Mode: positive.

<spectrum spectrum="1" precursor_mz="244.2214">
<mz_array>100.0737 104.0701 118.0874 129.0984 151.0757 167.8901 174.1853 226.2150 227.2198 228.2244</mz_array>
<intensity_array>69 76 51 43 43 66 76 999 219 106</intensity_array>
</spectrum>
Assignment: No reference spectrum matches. No confident formula. Retention 4.5 min.

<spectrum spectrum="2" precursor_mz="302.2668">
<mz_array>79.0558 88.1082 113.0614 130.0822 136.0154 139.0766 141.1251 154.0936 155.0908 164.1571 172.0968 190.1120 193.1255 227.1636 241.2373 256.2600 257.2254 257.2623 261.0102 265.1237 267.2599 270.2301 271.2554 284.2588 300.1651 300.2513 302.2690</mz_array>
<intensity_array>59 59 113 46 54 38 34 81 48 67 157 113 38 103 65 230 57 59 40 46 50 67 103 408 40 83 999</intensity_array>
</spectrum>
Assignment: Tentative composition C17H36NO3+. A better scan would help confirm this. Retention 5.0 min.

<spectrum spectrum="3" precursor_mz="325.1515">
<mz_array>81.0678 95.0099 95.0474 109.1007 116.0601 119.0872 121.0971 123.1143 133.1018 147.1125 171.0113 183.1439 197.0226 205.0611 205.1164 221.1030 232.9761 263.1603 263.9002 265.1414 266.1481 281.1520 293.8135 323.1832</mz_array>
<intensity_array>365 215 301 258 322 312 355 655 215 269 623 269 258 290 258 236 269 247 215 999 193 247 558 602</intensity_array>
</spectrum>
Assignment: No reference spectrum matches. No confident formula. Small ions: 147.1125 C6H15N2O2+, 133.1018 C10H13+, 109.1007 C8H13+. Retention 5.0 min.

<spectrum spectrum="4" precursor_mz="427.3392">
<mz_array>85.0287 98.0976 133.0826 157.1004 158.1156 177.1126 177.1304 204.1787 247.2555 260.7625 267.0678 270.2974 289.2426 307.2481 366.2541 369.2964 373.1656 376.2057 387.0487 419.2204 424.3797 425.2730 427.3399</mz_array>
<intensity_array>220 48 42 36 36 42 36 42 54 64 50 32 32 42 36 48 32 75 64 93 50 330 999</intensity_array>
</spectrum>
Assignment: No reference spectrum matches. No confident formula. Small ions: 157.1004 C12H13+, 85.0287 C4H5O2+. Retention 7.5 min.

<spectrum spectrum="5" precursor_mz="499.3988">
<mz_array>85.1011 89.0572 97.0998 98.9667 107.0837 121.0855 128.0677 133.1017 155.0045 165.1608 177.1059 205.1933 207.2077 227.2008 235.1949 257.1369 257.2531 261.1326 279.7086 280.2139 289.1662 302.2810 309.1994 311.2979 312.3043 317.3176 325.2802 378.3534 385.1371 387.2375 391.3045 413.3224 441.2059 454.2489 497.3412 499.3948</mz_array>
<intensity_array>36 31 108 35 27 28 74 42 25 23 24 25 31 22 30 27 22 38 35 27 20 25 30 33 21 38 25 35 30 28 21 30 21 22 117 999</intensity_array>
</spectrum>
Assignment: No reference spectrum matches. No confident formula. Small ions: 133.1017 C10H13+, 121.0855 C5H13O3+, 85.1011 C6H13+. Retention 8.1 min.

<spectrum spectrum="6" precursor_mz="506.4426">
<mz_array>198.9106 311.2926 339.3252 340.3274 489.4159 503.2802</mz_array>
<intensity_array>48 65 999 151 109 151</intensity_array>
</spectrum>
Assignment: C28H60NO6+; most likely C28H56O6 as [M+NH4]+. No structure assigned. Much of the strong signal is not assigned to this ion. Retention 8.7 min.

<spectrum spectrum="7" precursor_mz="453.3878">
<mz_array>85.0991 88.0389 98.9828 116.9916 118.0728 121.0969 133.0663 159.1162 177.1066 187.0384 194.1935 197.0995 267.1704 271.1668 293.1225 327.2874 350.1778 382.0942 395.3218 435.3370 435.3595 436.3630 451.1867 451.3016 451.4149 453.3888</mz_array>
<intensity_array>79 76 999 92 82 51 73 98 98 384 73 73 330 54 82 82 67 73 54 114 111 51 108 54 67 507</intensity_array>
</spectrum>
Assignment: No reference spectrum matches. No confident formula. Small ions: 159.1162 C12H15+, 121.0969 C4H13N2O2+, 88.0389 C3H6NO2+. Retention 9.1 min.

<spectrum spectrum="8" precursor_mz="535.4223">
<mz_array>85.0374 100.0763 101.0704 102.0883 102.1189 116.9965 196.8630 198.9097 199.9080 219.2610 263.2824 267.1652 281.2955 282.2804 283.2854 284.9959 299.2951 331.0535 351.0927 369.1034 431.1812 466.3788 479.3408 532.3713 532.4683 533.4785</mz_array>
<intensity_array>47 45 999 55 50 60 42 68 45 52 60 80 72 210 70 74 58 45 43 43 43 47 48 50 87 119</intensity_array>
<label>"" "C5H10NO+" "C4H9N2O+" "" "" "" "" "" "" "" "" "" "C18H37N2+" "C18H36NO+" "" "" "C19H39O2+" "" "" "" "" "" "" "" "" ""</label>
</spectrum>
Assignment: Tentative composition C30H55N4O4+. Retention 9.3 min.

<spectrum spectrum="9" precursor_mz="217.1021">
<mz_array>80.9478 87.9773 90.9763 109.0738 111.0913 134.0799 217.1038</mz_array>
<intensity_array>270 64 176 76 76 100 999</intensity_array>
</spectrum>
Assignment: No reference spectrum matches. No confident formula. Small ions: 111.0913 C6H11N2+. Retention 10.5 min.

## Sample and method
Source: Homo sapiens
Acquired on: maXis
Study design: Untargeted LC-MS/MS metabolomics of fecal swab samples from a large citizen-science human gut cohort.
Clinical group: unhealthy (not otherwise specified)
Material: feces
Extract: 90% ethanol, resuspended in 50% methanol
Title: AmericanGut3K dataset
Keywords: Fecal
